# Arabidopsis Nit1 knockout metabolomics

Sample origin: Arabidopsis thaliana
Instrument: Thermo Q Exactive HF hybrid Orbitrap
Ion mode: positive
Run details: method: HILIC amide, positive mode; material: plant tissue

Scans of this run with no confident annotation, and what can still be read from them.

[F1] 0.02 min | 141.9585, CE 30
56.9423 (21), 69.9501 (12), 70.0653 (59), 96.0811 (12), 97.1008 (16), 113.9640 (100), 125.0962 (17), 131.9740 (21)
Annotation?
Reads as inorganic or metal-containing ion. The spectrum may be mixed.

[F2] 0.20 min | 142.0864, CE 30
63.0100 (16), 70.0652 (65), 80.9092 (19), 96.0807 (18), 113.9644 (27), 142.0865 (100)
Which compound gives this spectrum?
C7H12NO2+; most likely C7H11NO2 as [M+H]+. No structure assigned. The spectrum may be mixed.
Fragment ions: 63.0100 = C4HN+•; 70.0652 = C4H8N+ (C3H4O2 lost); 96.0807 = C6H10N+ (CH2O2 lost); 142.0865 = C7H12NO2+ precursor

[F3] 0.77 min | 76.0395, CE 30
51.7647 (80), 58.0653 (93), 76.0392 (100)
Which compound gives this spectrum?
Best ion formula, uncertain: C2H6NO2+. A better scan would help confirm this. Much of the strong signal is not assigned to this ion.

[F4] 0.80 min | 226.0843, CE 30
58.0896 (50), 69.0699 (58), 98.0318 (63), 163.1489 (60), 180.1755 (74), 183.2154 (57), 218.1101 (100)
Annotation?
Ion formula C9H17KNO3+; adduct and structure open. Another ion of the same compound would help confirm this.

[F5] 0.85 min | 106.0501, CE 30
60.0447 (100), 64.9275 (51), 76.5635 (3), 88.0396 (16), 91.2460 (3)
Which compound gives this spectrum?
C3H8NO3+; most likely C3H7NO3 as [M+H]+. No structure assigned. Class: Carboxylic acids and derivatives.
Chance of each structure for C3H7NO3 [M+H]+: SERINE, NC(CO)C(=O)O, p=0.41; something else, p=0.59
Fragment ions: 60.0447 = C2H6NO+ (CH2O2 lost); 88.0396 = C3H6NO2+ (H2O lost)

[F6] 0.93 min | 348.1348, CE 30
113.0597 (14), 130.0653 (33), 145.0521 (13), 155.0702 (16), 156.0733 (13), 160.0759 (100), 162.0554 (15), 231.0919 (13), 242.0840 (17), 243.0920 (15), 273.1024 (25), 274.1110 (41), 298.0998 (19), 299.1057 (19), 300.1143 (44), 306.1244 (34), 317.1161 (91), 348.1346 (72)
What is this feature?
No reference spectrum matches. Candidate ion formulas, none certain: C20H18N3O3+ (88% of fragment height). Top candidate: [M+H]+ of C20H17N3O3. If C20H18N3O3+: assigned ions: 306.1244 C18H16N3O2+, 300.1143 C19H14N3O+, 273.1024 C18H13N2O+, 243.0920 C17H11N2+, 231.0919 C16H11N2+, 162.0554 C9H8NO2+, 160.0759 C10H10NO+, 155.0702 C8H11O3+, 130.0653 C9H8N+, 113.0597 C6H9O2+. Precursor loses C2H2O to 306.1244, C2H5NO2 to 273.1024.

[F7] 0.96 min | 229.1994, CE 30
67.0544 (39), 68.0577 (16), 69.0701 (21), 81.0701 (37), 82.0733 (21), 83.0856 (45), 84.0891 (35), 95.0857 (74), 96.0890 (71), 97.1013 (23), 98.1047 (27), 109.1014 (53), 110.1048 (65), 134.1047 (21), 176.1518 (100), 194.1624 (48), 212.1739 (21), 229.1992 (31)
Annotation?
Ion formula C13H26NO2+; adduct and structure open. The selected precursor is its M+1 isotope peak.

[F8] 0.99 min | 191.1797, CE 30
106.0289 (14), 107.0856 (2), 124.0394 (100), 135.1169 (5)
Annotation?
Ion formula C14H23+; adduct and structure open. A better scan would help confirm this. The spectrum may be mixed.
